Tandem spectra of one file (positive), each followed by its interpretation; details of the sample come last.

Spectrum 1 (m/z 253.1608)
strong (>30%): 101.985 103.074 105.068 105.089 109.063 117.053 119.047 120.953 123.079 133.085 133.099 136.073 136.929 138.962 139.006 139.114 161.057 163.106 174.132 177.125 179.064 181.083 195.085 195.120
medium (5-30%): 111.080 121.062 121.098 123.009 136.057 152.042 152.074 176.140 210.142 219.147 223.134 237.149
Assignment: Small ions: 111.080 C7H11O+. No formula scored well. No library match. Retention 290 s. Energy setting: 18.

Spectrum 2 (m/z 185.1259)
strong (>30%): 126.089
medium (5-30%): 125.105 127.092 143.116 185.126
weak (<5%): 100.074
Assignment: Ion formula C9H17N2O2+; adduct and structure open. A better scan would help confirm this. Some main peaks are unassigned, so the spectrum may be mixed. Retention 292 s. Energy setting: 12.

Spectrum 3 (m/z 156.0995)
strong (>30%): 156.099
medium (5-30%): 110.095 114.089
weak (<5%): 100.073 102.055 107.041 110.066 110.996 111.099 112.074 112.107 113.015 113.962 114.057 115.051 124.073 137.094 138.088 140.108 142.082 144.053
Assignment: Mass differences fit C2H2O to 114.089, CH2O2 to 110.095. Small ions: 110.095 C7H12N+. No formula scored well. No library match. Retention 292 s. Energy setting: 10.

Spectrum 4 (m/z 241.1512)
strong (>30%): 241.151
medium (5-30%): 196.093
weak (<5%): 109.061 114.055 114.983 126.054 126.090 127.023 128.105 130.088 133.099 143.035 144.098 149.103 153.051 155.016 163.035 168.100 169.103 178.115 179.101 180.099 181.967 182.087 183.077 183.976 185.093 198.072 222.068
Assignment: Mass differences fit C2H7N to 196.093. No formula scored well. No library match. Retention 293 s. Energy setting: 17.

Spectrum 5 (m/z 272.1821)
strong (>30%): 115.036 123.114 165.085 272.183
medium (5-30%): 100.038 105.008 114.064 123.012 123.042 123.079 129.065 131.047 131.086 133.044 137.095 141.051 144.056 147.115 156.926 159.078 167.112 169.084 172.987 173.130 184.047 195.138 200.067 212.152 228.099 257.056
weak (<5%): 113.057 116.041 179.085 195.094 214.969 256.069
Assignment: Ion formula probably C14H26NO4+. A better scan would help confirm this. Some main peaks are unassigned, so the spectrum may be mixed. Retention 293 s. Energy setting: 19.

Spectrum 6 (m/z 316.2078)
strong (>30%): 102.090 [C5H12NO+] 123.115
medium (5-30%): 115.036
weak (<5%): 103.092 128.105 [C7H14NO+ (C9H16O4 lost)] 316.209 [C16H30NO5+ precursor]
Assignment: Ion formula probably C16H30NO5+. A better scan would help confirm this. Estimated probability 0.81. Retention 295 s. Energy setting: 23.

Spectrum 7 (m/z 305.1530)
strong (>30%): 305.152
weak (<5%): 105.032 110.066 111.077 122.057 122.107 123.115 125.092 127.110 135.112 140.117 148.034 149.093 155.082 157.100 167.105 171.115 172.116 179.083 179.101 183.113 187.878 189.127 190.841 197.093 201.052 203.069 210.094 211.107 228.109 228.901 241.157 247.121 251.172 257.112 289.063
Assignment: Mass differences fit C6H12O6 to 125.092. Small ions: 171.115 C13H15+, 157.100 C12H13+, 140.117 C7H14N3+, 123.115 C9H15+. No formula scored well. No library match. Retention 296 s. Energy setting: 22.

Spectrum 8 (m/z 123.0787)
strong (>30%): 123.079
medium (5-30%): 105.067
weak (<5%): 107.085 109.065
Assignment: Ion formula C8H11O+; adduct and structure open. A better scan would help confirm this. Retention 297 s. Energy setting: 7.

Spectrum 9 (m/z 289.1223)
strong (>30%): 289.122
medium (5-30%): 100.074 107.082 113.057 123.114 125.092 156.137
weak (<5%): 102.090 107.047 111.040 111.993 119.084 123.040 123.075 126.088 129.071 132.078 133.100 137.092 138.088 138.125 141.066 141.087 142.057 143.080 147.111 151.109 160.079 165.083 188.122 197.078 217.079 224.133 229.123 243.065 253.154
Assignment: Small ions: 133.100 C10H13+, 119.084 C9H11+. No formula scored well. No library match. Retention 297 s. Energy setting: 21.

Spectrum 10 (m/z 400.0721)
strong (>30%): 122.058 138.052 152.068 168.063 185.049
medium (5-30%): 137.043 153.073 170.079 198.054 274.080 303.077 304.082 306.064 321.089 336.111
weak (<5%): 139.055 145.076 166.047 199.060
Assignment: Ion formula C16H16F2N3O5S+; adduct and structure open. Retention 300 s. Energy setting: 30.

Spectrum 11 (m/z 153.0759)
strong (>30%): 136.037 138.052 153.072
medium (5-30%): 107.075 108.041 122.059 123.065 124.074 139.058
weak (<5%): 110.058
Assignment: Candidate ion formulas, none certain: C6H9N4O+ (51% of fragment height). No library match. Retention 308 s. Energy setting: 10.

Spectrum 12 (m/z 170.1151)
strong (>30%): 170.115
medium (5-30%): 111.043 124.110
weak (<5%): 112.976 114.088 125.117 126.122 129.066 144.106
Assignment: Mass differences fit CH2O2 to 124.110, C3H9N to 111.043. No formula scored well. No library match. Retention 310 s. Energy setting: 11.

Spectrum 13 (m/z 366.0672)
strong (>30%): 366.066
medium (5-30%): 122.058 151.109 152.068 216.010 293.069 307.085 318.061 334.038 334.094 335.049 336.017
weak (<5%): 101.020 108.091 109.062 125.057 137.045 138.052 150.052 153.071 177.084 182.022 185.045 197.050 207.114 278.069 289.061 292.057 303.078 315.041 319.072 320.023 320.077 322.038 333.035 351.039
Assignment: No formula scored well. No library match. Retention 311 s. Energy setting: 27.

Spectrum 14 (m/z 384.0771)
strong (>30%): 138.053 [C5H6N4O+•]
medium (5-30%): 107.071 139.056 200.035
Assignment: Ion formula probably C14H18N5O4S2+. The call may need more than this one scan. Estimated probability 0.66. Retention 313 s. Energy setting: 28.

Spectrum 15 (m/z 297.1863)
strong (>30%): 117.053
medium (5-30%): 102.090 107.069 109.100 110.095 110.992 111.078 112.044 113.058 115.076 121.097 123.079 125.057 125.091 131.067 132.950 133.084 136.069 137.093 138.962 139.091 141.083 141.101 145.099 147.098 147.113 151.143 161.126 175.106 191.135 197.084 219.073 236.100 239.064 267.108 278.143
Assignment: Small ions: 109.100 C8H13+. No formula scored well. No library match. Retention 318 s. Energy setting: 21.

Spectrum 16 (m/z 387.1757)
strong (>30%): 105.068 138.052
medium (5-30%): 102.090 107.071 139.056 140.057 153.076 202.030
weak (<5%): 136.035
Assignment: Ion formula C22H27O6+; adduct and structure open. A better scan would help confirm this. Retention 320 s. Energy setting: 29.

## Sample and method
Organism: Homo sapiens
MS platform: Agilent 6550 QTOF
Sample: material: follicular fluid; method: RPLC positive mode; sample source: Follicular fluid; fertility status: Control
Project: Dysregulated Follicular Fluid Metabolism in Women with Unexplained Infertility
